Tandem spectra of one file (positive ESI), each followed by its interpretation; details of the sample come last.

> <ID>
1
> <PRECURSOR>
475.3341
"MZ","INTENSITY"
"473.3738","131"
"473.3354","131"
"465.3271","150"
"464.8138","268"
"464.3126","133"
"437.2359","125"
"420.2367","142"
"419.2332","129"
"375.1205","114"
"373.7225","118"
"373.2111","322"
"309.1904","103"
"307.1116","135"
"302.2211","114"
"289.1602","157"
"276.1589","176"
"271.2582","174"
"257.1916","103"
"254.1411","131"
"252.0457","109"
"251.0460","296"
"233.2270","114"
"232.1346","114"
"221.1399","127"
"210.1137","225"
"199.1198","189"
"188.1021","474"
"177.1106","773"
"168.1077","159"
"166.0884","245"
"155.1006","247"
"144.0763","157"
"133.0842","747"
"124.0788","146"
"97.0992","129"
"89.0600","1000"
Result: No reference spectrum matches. No confident formula. By mass alone: 144.0763 C5H10N3O2+, 89.0600 C4H9O2+. Possible markers: 89.0600 (polyethylene glycol unit). Eluted at 6.8 min.

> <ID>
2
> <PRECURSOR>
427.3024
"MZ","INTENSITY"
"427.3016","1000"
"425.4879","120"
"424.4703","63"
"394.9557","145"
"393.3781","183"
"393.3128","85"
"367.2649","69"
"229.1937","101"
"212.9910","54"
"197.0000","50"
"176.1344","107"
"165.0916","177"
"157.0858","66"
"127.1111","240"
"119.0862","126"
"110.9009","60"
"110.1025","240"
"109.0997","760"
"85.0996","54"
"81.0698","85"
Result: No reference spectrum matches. No confident formula. Neutral losses: H2S to 393.3128. By mass alone: 165.0916 C10H13O2+, 157.0858 C8H13O3+, 119.0862 C9H11+, 81.0698 C6H9+. Eluted at 8.4 min.

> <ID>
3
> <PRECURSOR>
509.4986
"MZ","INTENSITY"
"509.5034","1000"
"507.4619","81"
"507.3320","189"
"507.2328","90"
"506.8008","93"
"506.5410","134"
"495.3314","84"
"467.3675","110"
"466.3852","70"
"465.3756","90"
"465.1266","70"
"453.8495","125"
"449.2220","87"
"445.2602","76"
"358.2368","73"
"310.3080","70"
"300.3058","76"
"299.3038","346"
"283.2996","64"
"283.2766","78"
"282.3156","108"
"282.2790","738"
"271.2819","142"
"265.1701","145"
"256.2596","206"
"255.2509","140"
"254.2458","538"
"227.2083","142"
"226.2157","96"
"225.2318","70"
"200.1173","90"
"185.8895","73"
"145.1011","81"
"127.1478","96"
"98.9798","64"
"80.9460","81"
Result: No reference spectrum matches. No confident formula. By mass alone: 145.1011 C11H13+, 127.1478 C9H19+. Eluted at 9.7 min.

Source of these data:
Sample origin: Homo sapiens
Instrument: maXis impact HD
Study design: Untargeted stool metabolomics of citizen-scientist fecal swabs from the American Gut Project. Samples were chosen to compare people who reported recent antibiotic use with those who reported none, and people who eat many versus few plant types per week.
Extract: 90% ethanol-water
Method: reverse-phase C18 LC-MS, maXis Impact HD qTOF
Material: stool (fecal swab)
Dataset: American Gut Phase 1 - Metabolomics
Keywords: human, stool, fecal, metabolome
